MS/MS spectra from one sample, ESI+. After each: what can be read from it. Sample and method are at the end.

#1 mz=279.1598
strong (>30%): 149.023 [C8H5O3+ (loss of C8H18O)]
medium (5-30%): 150.029
weak (<5%): 121.103 209.232 123.081
ID: Ion C16H23O4+, likely [M+H]+ of C16H22O4; structure open. Class: Benzene and substituted derivatives. tR 9 s.
Possible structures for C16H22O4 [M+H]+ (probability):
  Dibutyl phthalate, CCCCOC(=O)c1ccccc1C(=O)OCCCC 0.37
  Octyl hydrogen phthalate, CCCCCCCCOC(=O)c1ccccc1C(=O)O 0.04
  Diisobutyl phthalate, CC(C)COC(=O)c1ccccc1C(=O)OCC(C)C 0.04
  none of these 0.55

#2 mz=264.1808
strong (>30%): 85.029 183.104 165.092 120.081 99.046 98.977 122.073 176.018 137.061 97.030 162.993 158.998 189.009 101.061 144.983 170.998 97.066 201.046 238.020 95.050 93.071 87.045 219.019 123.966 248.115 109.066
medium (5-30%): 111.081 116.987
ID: Unassigned. tR 35 s.

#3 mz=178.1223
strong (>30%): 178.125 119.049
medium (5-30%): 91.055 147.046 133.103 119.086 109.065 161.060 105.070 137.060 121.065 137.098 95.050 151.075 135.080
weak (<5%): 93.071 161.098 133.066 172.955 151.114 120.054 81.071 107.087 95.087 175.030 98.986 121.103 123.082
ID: Losses from the precursor: C3H9N to 119.049. Ranked ion formulas (unconfirmed): C11H16NO+ 0.65. Top candidate: [M+H]+ of C11H15NO. Under C11H16NO+: main product ions: 121.065 C8H9O+, 119.086 C9H11+, 119.049 C8H7O+, 109.065 C7H9O+, 105.070 C8H9+, 95.050 C6H7O+, 91.055 C7H7+. tR 92 s.

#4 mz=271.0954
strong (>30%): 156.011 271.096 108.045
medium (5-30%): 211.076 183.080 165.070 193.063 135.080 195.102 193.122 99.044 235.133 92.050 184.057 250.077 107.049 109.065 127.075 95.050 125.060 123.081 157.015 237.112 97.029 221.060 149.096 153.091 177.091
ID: Losses from the precursor: C2H4O2 to 211.076. Small ions: 127.075 C7H11O2+, 125.060 C7H9O2+, 109.065 C7H9O+, 108.045 C6H6NO+, 107.049 C7H7O+, 99.044 C5H7O2+, 97.029 C5H5O2+, 95.050 C6H7O+, 92.050 C6H6N+. tR 135 s.

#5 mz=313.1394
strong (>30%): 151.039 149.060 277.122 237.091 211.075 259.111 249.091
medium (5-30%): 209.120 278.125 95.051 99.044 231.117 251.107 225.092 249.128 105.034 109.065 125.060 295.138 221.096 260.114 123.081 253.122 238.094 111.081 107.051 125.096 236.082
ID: Small ions: 125.060 C7H9O2+, 111.081 C7H11O+, 109.065 C7H9O+, 99.044 C5H7O2+. tR 135 s.

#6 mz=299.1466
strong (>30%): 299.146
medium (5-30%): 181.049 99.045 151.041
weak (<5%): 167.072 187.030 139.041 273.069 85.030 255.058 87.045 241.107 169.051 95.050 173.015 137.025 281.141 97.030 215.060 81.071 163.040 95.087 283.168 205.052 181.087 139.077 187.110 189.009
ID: Unknown. tR 44 s.

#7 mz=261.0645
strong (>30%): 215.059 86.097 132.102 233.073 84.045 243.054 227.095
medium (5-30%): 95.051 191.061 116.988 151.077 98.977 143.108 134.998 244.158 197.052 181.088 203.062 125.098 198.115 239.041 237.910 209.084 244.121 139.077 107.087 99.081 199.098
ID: Losses from the precursor: H2O to 243.054, CH2O2 to 215.059. Small ions: 86.097 C5H12N+, 84.045 C4H6NO+. Possible markers: 86.097 (leucine or isoleucine immonium), 84.045 (glutamate or glutamine fragment). tR 72 s.

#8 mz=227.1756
strong (>30%): 227.175 [C12H23N2O2+ (precursor)] 167.070
medium (5-30%): 209.165 [C12H21N2O+ (loss of H2O)] 96.081 [C6H10N+ (loss of C6H13NO2)] 114.092 [C6H12NO+ (loss of C6H11NO)]
weak (<5%): 116.071 [C5H10NO2+ (loss of C7H13N)] 187.005 169.086 210.168 205.016 113.108 [C6H13N2+ (loss of C6H10O2)] 193.086 86.097 [C5H12N+ (loss of C7H11NO2)] 109.065 [C7H9O+ (loss of C5H14N2O)] 149.060 109.101 [C8H13+ (loss of C4H10N2O2)] 151.076 97.065 [C6H9O+ (loss of C6H14N2O)] 95.050 [C6H7O+ (loss of C6H16N2O)] 153.055 165.091 99.044 [C5H7O2+ (loss of C7H16N2)] 79.055 [C6H7+ (loss of C6H16N2O2)] 123.081 181.085 111.081 209.080 93.070
ID: Ion formula C12H23N2O2+; adduct and structure open. A better scan would help confirm this. tR 55 s.

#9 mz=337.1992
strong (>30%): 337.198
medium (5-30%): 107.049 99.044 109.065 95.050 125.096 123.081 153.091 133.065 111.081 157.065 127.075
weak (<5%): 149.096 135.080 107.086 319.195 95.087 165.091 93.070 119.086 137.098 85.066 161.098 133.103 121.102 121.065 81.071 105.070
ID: Small ions: 127.075 C7H11O2+, 121.065 C8H9O+, 119.086 C9H11+, 111.081 C7H11O+, 109.065 C7H9O+, 107.086 C8H11+, 107.049 C7H7O+, 105.070 C8H9+, 99.044 C5H7O2+, 95.050 C6H7O+, 93.070 C7H9+. tR 175 s.

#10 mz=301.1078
strong (>30%): 137.060 [C8H9O2+ (loss of C9H8O3)] 301.107 [C17H17O5+ (precursor)] 269.080 [C16H13O4+ (loss of CH4O)]
medium (5-30%): 241.086 [C15H13O3+ (loss of C2H4O2)] 181.065 [C13H9O+ (loss of C4H8O4)] 213.091 [C14H13O2+ (loss of C3H4O3)] 273.112 [C16H17O4+ (loss of CO)] 149.060 [C9H9O2+ (loss of C8H8O3)] 95.086 [C7H11+] 226.062 [C14H10O3+•] 99.044 [C5H7O2+] 109.065 [C7H9O+ (loss of C10H8O4)] 107.086 [C8H11+ (loss of C9H6O5)] 270.084 81.071 95.051 198.068 93.070 [C7H9+] 109.102 153.072 125.098 195.083 111.081 [C7H11O+ (loss of C10H6O4)] 121.066 211.076 [C14H11O2+ (loss of C3H6O3)] 209.060 [C14H9O2+ (loss of C3H8O3)] 97.065 [C6H9O+] 242.091
ID: Tentative composition C17H17O5+. tR 215 s.
Possible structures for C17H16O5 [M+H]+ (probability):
  2,3-bis(4-hydroxy-3-methoxyphenyl)prop-2-enal, COc1cc(C=C(C=O)c2ccc(O)c(OC)c2)ccc1O 0.08
  COc1cc(C=Cc2cc(C=O)c(O)c(OC)c2)ccc1O 0.04
  none of these 0.88

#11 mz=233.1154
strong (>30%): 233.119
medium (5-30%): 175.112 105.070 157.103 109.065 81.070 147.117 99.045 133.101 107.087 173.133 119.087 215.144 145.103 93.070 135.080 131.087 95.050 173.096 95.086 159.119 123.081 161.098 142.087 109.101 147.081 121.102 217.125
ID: Small ions: 173.133 C13H17+, 147.117 C11H15+, 109.101 C8H13+, 109.065 C7H9O+, 105.070 C8H9+, 99.045 C5H7O2+, 95.086 C7H11+, 95.050 C6H7O+, 93.070 C7H9+, 81.070 C6H9+. tR 175 s.

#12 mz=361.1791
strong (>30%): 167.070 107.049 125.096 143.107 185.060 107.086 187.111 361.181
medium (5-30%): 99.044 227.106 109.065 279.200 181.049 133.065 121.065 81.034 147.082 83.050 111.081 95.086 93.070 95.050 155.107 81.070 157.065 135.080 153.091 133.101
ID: Ranked ion formulas (unconfirmed): C24H25O3+ 0.66; C16H29N2O5S+ 0.29. Under C24H25O3+: peaks explained: 227.106 C15H15O2+, 187.111 C13H15O+, 185.060 C12H9O2+, 167.070 C9H11O3+, 157.065 C11H9O+, 155.107 C9H15O2+, 143.107 C8H15O2+, 133.065 C9H9O+, 121.065 C8H9O+, 111.081 C7H11O+, 109.065 C7H9O+, 107.086 C8H11+, 107.049 C7H7O+, 99.044 C5H7O2+, 95.086 C7H11+, 95.050 C6H7O+, 93.070 C7H9+, 83.050 C5H7O+, 81.070 C6H9+, 81.034 C5H5O+. tR 198 s.

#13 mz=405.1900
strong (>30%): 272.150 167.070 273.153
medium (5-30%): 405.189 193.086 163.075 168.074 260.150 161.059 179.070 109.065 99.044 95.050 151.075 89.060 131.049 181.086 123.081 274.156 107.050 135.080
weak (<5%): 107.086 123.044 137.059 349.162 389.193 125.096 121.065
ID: Tentative composition C22H29O7+. Some main peaks are unassigned, so the spectrum may be mixed. tR 166 s.

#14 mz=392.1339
strong (>30%): 303.086 [C16H15O6+ (loss of C3H7NO2)] 151.039 [C8H7O3+] 149.023 [C8H5O3+]
medium (5-30%): 304.089 123.044 [C7H7O2+] 139.039 [C7H7O3+] 150.027 181.049 [C9H9O4+] 147.046 165.055 [C9H9O3+] 152.044 193.050 [C10H9O4+ (loss of C9H13NO4)] 285.075 [C16H13O5+ (loss of C3H9NO3)] 167.034 [C8H7O4+]
weak (<5%): 163.039 [C9H7O3+] 217.086 153.056
ID: Ion C19H22NO8+, likely [M+NH4]+ of C19H18O8; structure open. tR 90 s.

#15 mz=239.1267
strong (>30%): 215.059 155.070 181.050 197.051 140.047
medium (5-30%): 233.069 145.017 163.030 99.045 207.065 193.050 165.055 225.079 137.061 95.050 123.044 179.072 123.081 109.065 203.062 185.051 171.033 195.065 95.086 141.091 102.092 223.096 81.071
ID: Small ions: 155.070 C8H11O3+, 141.091 C8H13O2+, 123.044 C7H7O2+, 109.065 C7H9O+, 102.092 C5H12NO+, 99.045 C5H7O2+, 95.086 C7H11+, 95.050 C6H7O+, 81.071 C6H9+. tR 73 s.

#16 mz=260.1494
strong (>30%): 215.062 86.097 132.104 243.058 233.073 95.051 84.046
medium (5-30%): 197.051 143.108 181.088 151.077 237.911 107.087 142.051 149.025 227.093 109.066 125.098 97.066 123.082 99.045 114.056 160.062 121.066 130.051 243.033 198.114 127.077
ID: Ion C12H22NO5+, likely [M+H]+ of C12H21NO5; structure open. Some main peaks are unassigned, so the spectrum may be mixed. tR 74 s.

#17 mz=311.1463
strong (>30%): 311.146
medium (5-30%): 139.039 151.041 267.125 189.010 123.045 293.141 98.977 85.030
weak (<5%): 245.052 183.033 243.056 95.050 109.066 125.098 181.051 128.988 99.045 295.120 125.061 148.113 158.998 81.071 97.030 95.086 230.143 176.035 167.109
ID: Tentative composition C14H24NaO6+. tR 87 s.

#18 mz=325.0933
strong (>30%): 181.049 [C9H9O4+ (loss of C6H8O4)] 137.060 [C8H9O2+ (loss of C7H8O6)] 163.075 [C10H11O2+ (loss of C5H6O6)]
medium (5-30%): 133.065 [C9H9O+ (loss of C6H8O7)] 99.044 [C5H7O2+] 109.065 [C7H9O+] 123.081 95.050 [C6H7O+] 175.039 [C10H7O3+ (loss of C5H10O5)] 135.081 151.075 [C9H11O2+ (loss of C6H6O6)] 125.096 107.086 [C8H11+] 182.053 165.091 [C10H13O2+ (loss of C5H4O6)] 97.065 [C6H9O+] 93.070 [C7H9+] 149.096 95.086 [C7H11+] 153.091 121.065 [C8H9O+] 295.138 81.034 [C5H5O+] 163.112 [C11H15O+ (loss of C4H2O7)] 137.096 [C9H13O+ (loss of C6H4O7)] 111.082 85.065 [C5H9O+] 119.086 [C9H11+]
ID: Tentative composition C15H17O8+. Another ion of the same compound would help confirm this. tR 155 s.

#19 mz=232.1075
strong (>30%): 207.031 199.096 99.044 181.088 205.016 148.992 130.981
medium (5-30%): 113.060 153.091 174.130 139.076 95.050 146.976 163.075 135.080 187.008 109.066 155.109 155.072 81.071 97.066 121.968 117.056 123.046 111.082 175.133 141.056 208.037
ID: Small ions: 139.076 C8H11O2+, 113.060 C6H9O2+, 99.044 C5H7O2+, 95.050 C6H7O+. tR 42 s.

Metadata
Species named by the depositors: Bike
Instrument: Q Exactive
Study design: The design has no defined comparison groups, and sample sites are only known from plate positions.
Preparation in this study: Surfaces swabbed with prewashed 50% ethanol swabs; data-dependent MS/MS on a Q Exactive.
Setting: bike and helmet surfaces
Extract: 50% ethanol swab
Material: swab of bike, helmet or lock surface
Dataset: Wide MS Course Human Habitat Group 1
Repository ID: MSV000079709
